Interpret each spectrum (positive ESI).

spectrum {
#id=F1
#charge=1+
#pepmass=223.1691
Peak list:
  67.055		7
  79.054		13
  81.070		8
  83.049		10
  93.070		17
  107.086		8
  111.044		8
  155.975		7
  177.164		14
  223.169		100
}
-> Likely formula C14H22O2 ([M+H]+, ion C14H23O2+). tR 3.6 min.
Peak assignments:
  m/z 67.055 C5H7+ (C9H16O2 lost)
  m/z 79.054 C6H7+ (C8H16O2 lost)
  m/z 81.070 C6H9+ (C8H14O2 lost)
  m/z 83.049 C5H7O+ (C9H16O lost)
  m/z 93.070 C7H9+ (C7H14O2 lost)
  m/z 107.086 C8H11+ (C6H12O2 lost)
  m/z 111.044 C6H7O2+ (C8H16 lost)
  m/z 177.164 C13H21+ (CH2O2 lost)
  m/z 223.169 precursor

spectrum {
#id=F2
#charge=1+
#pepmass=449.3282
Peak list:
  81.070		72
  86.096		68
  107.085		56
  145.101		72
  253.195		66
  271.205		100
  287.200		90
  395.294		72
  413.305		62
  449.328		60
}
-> Fragments with one fitting formula: 145.101 C11H13+, 107.085 C8H11+, 86.096 C5H12N+, 81.070 C6H9+. Possible markers: 86.096 (leucine or isoleucine immonium). tR 3.4 min.

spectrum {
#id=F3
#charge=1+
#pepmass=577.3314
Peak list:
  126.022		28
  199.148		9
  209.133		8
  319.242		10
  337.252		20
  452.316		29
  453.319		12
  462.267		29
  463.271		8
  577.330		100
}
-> Tentative composition C31H49N2O6S+. Likely class: Steroids and steroid derivatives. tR 3.5 min.
Peak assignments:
  m/z 126.022 C2H8NO3S+
  m/z 199.148 C15H19+
  m/z 452.316 C29H42NO3+ (C2H7NO3S lost)
  m/z 577.330 precursor

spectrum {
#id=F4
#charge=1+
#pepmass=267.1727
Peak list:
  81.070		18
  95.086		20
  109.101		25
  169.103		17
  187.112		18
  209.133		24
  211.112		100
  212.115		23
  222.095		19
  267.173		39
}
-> Likely formula C19H24O2 ([M+H-H2O]+, ion C19H23O+). This scan alone may not settle the call. tR 3.5 min.
Ranked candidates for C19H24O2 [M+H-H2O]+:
  Methyltrienolone, CC1(O)CCC2C3CCC4=CC(=O)CCC4=C3C=CC21C: 43%
  other: 57%
Peak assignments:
  m/z 81.070 C6H9+ (C13H14O lost)
  m/z 95.086 C7H11+ (C12H12O lost)
  m/z 109.101 C8H13+ (C11H10O lost)
  m/z 187.112 C13H15O+ (C6H8 lost)
  m/z 209.133 C16H17+ (C3H6O lost)
  m/z 211.112 C15H15O+ (C4H8 lost)
  m/z 267.173 precursor

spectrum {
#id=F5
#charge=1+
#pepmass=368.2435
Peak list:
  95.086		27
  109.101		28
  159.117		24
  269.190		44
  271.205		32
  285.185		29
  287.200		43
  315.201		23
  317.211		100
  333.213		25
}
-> Likely formula C20H30O5 ([M+NH4]+, ion C20H34NO5+). tR 3.6 min.
Peak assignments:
  m/z 95.086 C7H11+
  m/z 109.101 C8H13+
  m/z 159.117 C12H15+
  m/z 269.190 C19H25O+ (CH9NO4 lost)
  m/z 271.205 C19H27O+ (CH7NO4 lost)
  m/z 285.185 C19H25O2+ (CH9NO3 lost)
  m/z 287.200 C19H27O2+ (CH7NO3 lost)

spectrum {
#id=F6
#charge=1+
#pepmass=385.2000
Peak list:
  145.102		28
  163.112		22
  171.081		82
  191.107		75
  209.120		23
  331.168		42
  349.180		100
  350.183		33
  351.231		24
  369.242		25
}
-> Tentative composition C23H29O5+. tR 3.7 min.
Peak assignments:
  m/z 145.102 C11H13+
  m/z 163.112 C11H15O+
  m/z 171.081 C12H11O+
  m/z 191.107 C12H15O2+ (C11H14O3 lost)
  m/z 331.168 C23H23O2+ (3 H2O lost)
  m/z 349.180 C23H25O3+ (2 H2O lost)

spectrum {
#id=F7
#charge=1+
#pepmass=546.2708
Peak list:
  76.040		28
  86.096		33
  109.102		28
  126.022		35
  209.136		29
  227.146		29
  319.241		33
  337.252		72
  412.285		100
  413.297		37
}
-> Composition C26H44NO9S+; not identified further. tR 3.5 min.
Peak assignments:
  m/z 76.040 C2H6NO2+
  m/z 86.096 C5H12N+
  m/z 126.022 C2H8NO3S+
  m/z 209.136 C13H21S+
  m/z 227.146 C13H23OS+
  m/z 319.241 C24H31+
  m/z 337.252 C24H33O+

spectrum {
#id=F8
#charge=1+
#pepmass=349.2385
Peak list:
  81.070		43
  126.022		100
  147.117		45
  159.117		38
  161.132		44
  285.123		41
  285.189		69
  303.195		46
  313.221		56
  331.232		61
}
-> Likely formula C21H32O4 ([M+H]+, ion C21H33O4+). tR 3.6 min.
Ranked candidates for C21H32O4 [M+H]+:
  Alfadolone, CC12CC(=O)C3C(CCC4CC(O)CCC43C)C1CCC2C(=O)CO: 38%
  CC(=O)C1(O)CCC2C3CCC4CC(O)CCC4(C)C3C(=O)CC21C: 10%
  other: 52%
Peak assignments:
  m/z 81.070 C6H9+
  m/z 147.117 C11H15+
  m/z 159.117 C12H15+ (C9H18O4 lost)
  m/z 161.132 C12H17+ (C9H16O4 lost)
  m/z 303.195 C19H27O3+ (C2H6O lost)

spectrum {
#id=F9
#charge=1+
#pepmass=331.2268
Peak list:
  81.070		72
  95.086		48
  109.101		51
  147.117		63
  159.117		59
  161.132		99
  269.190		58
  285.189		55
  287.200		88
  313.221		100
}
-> Fragments with one fitting formula: 161.132 C12H17+, 159.117 C12H15+, 147.117 C11H15+, 109.101 C8H13+, 95.086 C7H11+, 81.070 C6H9+. tR 3.6 min.

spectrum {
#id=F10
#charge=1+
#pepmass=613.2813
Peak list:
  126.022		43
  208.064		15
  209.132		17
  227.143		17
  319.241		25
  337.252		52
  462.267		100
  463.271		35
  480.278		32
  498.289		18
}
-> Tentatively 3-Sulfocholyltaurine, CC(CCC(=O)NCCS(=O)(=O)O)C1CCC2C3C(O)CC4CC(OS(=O)(=O)O)CCC4(C)C3CC(O)C12C or a related isomer (C26H45NO10S2, [M+NH4]+). Likely class: Steroids and steroid derivatives. tR 3.4 min.
Ranked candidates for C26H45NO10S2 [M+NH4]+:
  3-Sulfocholyltaurine, CC(CCC(=O)NCCS(=O)(=O)O)C1CCC2C3C(O)CC4CC(OS(=O)(=O)O)CCC4(C)C3CC(O)C12C: 28%
  CC(CCC(=O)NCCS(=O)(=O)O)C1CCC2C3C(OS(=O)(=O)O)CC4CC(O)CCC4(C)C3CC(O)C12C: 14%
  CC(CCC(=O)NCCS(=O)(=O)O)C1CCC2C3C(O)CC4CC(O)CCC4(C)C3CC(OS(=O)(=O)O)C12C (in silico): 3%
  other: 55%
Peak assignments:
  m/z 126.022 C2H8NO3S+
  m/z 208.064 C7H14NO4S+
  m/z 227.143 C16H19O+
  m/z 462.267 C22H40NO9+ (C4H9NOS2 lost)
  m/z 480.278 C22H42NO10+ (C4H7NS2 lost)

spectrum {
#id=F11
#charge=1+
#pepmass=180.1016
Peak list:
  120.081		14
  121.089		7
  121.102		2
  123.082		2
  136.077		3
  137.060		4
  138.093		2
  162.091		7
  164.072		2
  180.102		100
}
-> Likely formula C10H13NO2 ([M+H]+, ion C10H14NO2+). tR 3.4 min.
Peak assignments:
  m/z 120.081 C8H10N+ (C2H4O2 lost)
  m/z 121.089 C8H11N+•
  m/z 137.060 C8H9O2+ (C2H5N lost)
  m/z 162.091 C10H12NO+ (H2O lost)
  m/z 180.102 precursor

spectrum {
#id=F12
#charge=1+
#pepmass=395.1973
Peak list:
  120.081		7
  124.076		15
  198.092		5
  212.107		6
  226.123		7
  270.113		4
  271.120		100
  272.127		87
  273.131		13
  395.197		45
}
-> Tentative composition C23H27N2O4+. tR 3.7 min.
Peak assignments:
  m/z 120.081 C8H10N+
  m/z 124.076 C7H10NO+
  m/z 198.092 C13H12NO+ (C10H15NO3 lost)
  m/z 212.107 C14H14NO+ (C9H13NO3 lost)
  m/z 226.123 C15H16NO+ (C8H11NO3 lost)
  m/z 270.113 C16H16NO3+ (C7H11NO lost)
  m/z 271.120 C16H17NO3+•
  m/z 272.127 C16H18NO3+ (C7H9NO lost)
  m/z 395.197 precursor

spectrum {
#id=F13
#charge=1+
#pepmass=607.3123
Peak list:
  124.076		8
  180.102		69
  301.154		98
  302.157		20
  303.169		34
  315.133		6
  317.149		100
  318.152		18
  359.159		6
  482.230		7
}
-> Likely formula C33H42N4O7 ([M+H]+, ion C33H43N4O7+). tR 3.5 min.
Peak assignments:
  m/z 124.076 C7H10NO+
  m/z 180.102 C10H14NO2+
  m/z 301.154 C17H21N2O3+
  m/z 303.169 C17H23N2O3+
  m/z 315.133 C17H19N2O4+
  m/z 317.149 C17H21N2O4+

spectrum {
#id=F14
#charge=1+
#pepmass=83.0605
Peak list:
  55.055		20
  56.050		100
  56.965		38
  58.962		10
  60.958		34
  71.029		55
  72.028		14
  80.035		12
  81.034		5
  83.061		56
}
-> Composition C4H7N2+; not identified further. This scan alone may not settle the call. tR 3.5 min.

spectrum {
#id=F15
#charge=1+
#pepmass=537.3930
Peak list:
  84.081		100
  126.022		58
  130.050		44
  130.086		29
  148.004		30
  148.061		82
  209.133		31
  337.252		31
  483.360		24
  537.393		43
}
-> Tentative composition C30H53N2O6+. tR 3.6 min.
Ranked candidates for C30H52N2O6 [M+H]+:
  Lys-CA, CC(CCC(=O)NC(CCCCN)C(=O)O)C1CCC2C3C(O)CC4CC(O)CCC4(C)C3CC(O)C12C: 7%
  Lys-bMCA, CC(CCC(=O)NC(CCCCN)C(=O)O)C1CCC2C3C(O)C(O)C4CC(O)CCC4(C)C3CCC12C (in silico): 7%
  other: 86%
Peak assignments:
  m/z 84.081 C5H10N+
  m/z 130.050 C5H8NO3+
  m/z 130.086 C6H12NO2+
  m/z 148.061 C5H10NO4+
  m/z 209.133 C16H17+
  m/z 483.360 C30H47N2O3+ (3 H2O lost)
  m/z 537.393 precursor

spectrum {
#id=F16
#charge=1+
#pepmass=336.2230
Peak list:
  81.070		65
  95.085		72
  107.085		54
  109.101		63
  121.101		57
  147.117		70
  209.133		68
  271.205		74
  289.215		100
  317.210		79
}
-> Tentative composition C20H31O4+. What was isolated is the M+1 isotope of that ion. tR 3.4 min.

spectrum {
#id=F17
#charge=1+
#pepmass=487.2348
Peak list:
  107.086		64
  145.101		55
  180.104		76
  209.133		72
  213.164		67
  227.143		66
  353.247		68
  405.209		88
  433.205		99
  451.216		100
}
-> Losses from the precursor: 2 H2O to 451.216, 3 H2O to 433.205. Fragments with one fitting formula: 145.101 C11H13+, 107.086 C8H11+. tR 3.5 min.

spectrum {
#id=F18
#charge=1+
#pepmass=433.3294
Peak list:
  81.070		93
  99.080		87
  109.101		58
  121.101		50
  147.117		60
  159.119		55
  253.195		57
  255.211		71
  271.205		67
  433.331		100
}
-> Fragments with one fitting formula: 147.117 C11H15+, 121.101 C9H13+, 109.101 C8H13+, 81.070 C6H9+. tR 3.6 min.

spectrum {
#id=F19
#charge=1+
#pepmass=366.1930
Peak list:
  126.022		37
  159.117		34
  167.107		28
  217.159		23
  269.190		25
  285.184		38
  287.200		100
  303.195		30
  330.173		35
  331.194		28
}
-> Composition C16H32NO6S+; not identified further. This scan alone may not settle the call. Some main peaks are unassigned, so the spectrum may be mixed. tR 3.7 min.

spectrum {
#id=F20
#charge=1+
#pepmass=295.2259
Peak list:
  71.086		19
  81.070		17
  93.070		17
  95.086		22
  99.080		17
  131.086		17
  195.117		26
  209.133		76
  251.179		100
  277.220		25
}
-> Composition C18H31O3+; not identified further. Some main peaks are unassigned, so the spectrum may be mixed. tR 3.6 min.

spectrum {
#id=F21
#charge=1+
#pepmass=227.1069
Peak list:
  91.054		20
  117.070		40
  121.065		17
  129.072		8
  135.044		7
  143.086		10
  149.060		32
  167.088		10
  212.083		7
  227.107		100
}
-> Tentatively Pinosylvin methyl ether, COc1cc(O)cc(C=Cc2ccccc2)c1 (C15H14O2, [M+H]+). tR 3.6 min.
Ranked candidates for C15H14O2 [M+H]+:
  Pinosylvin methyl ether, COc1cc(O)cc(C=Cc2ccccc2)c1: 65%
  C=C1C(OC)=CC(=O)C1C=Cc1ccccc1: 4%
  5-methoxy-2-[(E)-2-phenylethenyl]phenol, COc1ccc(C=Cc2ccccc2)c(O)c1: 3%
  other: 28%
Peak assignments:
  m/z 91.054 C7H7+ (C8H8O2 lost)
  m/z 117.070 C9H9+ (C6H6O2 lost)
  m/z 121.065 C8H9O+ (C7H6O lost)
  m/z 135.044 C8H7O2+ (C7H8 lost)
  m/z 143.086 C11H11+ (C4H4O2 lost)
  m/z 149.060 C9H9O2+ (C6H6 lost)
  m/z 212.083 C14H12O2+•
  m/z 227.107 precursor

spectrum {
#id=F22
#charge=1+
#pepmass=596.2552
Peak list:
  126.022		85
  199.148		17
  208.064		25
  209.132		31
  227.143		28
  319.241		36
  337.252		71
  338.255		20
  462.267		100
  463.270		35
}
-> Tentatively 3-Sulfocholyltaurine, CC(CCC(=O)NCCS(=O)(=O)O)C1CCC2C3C(O)CC4CC(OS(=O)(=O)O)CCC4(C)C3CC(O)C12C or a related isomer (C26H45NO10S2, [M+H]+). tR 3.5 min.
Ranked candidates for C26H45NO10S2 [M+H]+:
  3-Sulfocholyltaurine, CC(CCC(=O)NCCS(=O)(=O)O)C1CCC2C3C(O)CC4CC(OS(=O)(=O)O)CCC4(C)C3CC(O)C12C: 40%
  CC(CCC(=O)NCCS(=O)(=O)O)C1CCC2C3C(OS(=O)(=O)O)CC4CC(O)CCC4(C)C3CC(O)C12C: 13%
  CC(CCC(=O)NCCS(=O)(=O)O)C1CCC2C3C(OS(=O)(=O)O)C(O)C4CC(O)CCC4(C)C3CCC12C: 6%
  other: 41%
Peak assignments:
  m/z 126.022 C2H8NO3S+
  m/z 199.148 C15H19+
  m/z 208.064 C7H14NO4S+
  m/z 209.132 C16H17+
  m/z 227.143 C16H19O+
  m/z 319.241 C24H31+
  m/z 337.252 C24H33O+

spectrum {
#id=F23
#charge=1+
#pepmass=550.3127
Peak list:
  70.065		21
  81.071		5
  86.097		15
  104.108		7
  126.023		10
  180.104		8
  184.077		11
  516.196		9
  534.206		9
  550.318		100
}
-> A weak lead: PC 18:1;O2, C26H50NO10P, [M+H-H2O]+. This scan alone may not settle the call. tR 3.5 min.
Peak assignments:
  m/z 70.065 C4H8N+
  m/z 81.071 C6H9+
  m/z 86.097 C5H12N+
  m/z 104.108 C5H14NO+
  m/z 184.077 C12H10NO+
  m/z 550.318 precursor

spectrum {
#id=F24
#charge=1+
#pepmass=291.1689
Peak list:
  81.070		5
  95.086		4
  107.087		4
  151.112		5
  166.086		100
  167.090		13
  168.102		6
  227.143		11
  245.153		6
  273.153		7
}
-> Formula candidates: C16H23N2O3+ 0.11. tR 3.7 min.

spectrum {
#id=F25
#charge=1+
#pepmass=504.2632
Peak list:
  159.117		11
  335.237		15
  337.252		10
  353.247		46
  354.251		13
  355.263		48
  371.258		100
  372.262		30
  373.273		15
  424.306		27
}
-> Composition C24H42NO8S+; not identified further. This scan alone may not settle the call. tR 3.7 min.

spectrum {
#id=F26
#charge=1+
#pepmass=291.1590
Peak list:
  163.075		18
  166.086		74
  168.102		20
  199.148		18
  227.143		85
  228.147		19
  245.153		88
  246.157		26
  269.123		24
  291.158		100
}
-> Likely formula C17H22O4 ([M+H]+, ion C17H23O4+). tR 3.5 min.
Peak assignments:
  m/z 163.075 C10H11O2+ (C7H12O2 lost)
  m/z 199.148 C15H19+ (C2H4O4 lost)
  m/z 227.143 C16H19O+ (CH2O2 + H2O lost)
  m/z 245.153 C16H21O2+ (CH2O2 lost)
  m/z 291.158 precursor

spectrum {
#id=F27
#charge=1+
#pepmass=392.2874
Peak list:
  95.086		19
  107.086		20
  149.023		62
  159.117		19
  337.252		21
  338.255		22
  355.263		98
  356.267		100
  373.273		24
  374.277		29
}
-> Composition C24H39O4+; not identified further. What was isolated is the M+1 isotope of that ion. tR 3.7 min.

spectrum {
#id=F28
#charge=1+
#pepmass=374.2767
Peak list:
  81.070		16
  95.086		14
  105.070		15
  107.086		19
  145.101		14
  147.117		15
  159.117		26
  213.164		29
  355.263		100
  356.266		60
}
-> Composition C24H37O3+; not identified further. What was isolated is the M+1 isotope of that ion. tR 3.6 min.

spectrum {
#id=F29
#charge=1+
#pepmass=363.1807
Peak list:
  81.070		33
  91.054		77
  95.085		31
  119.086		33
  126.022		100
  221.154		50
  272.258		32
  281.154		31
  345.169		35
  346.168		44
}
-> Likely formula C20H26O6 ([M+H]+, ion C20H27O6+). tR 3.4 min.
Peak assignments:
  m/z 81.070 C6H9+
  m/z 91.054 C7H7+
  m/z 95.085 C7H11+
  m/z 119.086 C9H11+
  m/z 221.154 C14H21O2+ (C6H6O4 lost)
  m/z 281.154 C19H21O2+ (CH6O4 lost)
  m/z 345.169 C20H25O5+ (H2O lost)

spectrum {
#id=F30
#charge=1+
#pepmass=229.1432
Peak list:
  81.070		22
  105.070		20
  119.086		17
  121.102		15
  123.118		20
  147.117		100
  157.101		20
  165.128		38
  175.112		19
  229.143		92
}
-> Probably FA 12:2;O2, C12H20O4, as [M+H]+. tR 3.6 min.
Peak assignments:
  m/z 81.070 C6H9+ (C6H12O4 lost)
  m/z 105.070 C8H9+ (C4H12O4 lost)
  m/z 119.086 C9H11+ (C3H10O4 lost)
  m/z 121.102 C9H13+ (C3H8O4 lost)
  m/z 147.117 C11H15+ (CH6O4 lost)
  m/z 157.101 C12H13+ (H8O4 lost)
  m/z 165.128 C11H17O+ (CH2O2 + H2O lost)
  m/z 175.112 C12H15O+ (3 H2O lost)
  m/z 229.143 precursor

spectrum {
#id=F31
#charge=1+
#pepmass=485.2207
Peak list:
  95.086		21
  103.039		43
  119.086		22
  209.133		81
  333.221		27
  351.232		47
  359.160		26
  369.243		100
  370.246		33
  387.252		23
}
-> Fragments with one fitting formula: 119.086 C9H11+, 103.039 C4H7O3+, 95.086 C7H11+. tR 3.5 min.

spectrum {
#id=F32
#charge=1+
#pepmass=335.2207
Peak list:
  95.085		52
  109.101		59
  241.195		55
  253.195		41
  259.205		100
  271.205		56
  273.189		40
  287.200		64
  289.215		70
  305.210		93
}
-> Likely formula C20H30O4 ([M+H]+, ion C20H31O4+). tR 3.5 min.
Peak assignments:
  m/z 95.085 C7H11+
  m/z 109.101 C8H13+
  m/z 241.195 C18H25+ (C2H6O4 lost)
  m/z 253.195 C19H25+ (CH6O4 lost)
  m/z 259.205 C18H27O+ (C2H4O3 lost)
  m/z 271.205 C19H27O+ (CH2O2 + H2O lost)
  m/z 287.200 C19H27O2+ (CH4O2 lost)
  m/z 289.215 C19H29O2+ (CH2O2 lost)
  m/z 305.210 C19H29O3+ (CH2O lost)

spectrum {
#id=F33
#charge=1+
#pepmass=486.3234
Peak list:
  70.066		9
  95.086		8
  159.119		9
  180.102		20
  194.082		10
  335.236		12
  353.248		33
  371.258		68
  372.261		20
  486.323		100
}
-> Tentative composition C29H44NO5+. tR 3.7 min.
Peak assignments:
  m/z 70.066 C4H8N+
  m/z 95.086 C7H11+
  m/z 180.102 C10H14NO2+
  m/z 194.082 C10H12NO3+
  m/z 335.236 C24H31O+ (C5H13NO4 lost)
  m/z 353.248 C24H33O2+ (C5H11NO3 lost)
  m/z 371.258 C24H35O3+ (C5H9NO2 lost)
  m/z 486.323 precursor

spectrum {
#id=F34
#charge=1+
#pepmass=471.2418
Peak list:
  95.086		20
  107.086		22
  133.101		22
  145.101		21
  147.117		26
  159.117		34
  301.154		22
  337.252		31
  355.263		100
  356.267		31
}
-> Tentative composition C24H39O7S+. tR 3.7 min.
Peak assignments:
  m/z 95.086 C7H11+
  m/z 107.086 C8H11+
  m/z 133.101 C10H13+
  m/z 145.101 C11H13+
  m/z 147.117 C11H15+
  m/z 159.117 C12H15+

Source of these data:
Sample origin: Mus musculus
MS platform: Q-Exactive
Preparation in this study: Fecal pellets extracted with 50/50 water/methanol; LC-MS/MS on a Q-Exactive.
Sample: genotype: LDLR knockout; cage: 6; dose: 6 weeks; medium: high-fat diet; treatment: intermittent hypoxia (IHH); material: feces; extract: 50/50 water/methanol; latitude and longitude as deposited: 32.84 N, 117.26 W; time: collection 9; setting: In chamber
Title: Mouse Fecal Metabolites
